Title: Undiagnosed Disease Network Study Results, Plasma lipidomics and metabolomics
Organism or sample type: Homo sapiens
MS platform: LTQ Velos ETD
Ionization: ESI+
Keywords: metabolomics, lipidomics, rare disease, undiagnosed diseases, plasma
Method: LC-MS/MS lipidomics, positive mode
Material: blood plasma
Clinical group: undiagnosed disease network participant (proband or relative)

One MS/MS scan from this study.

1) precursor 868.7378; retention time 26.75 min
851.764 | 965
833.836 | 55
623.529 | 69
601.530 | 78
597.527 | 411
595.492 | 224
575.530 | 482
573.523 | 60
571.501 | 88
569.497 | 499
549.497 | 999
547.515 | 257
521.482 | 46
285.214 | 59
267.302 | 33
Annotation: Composition C55H98NO6+; not identified further.
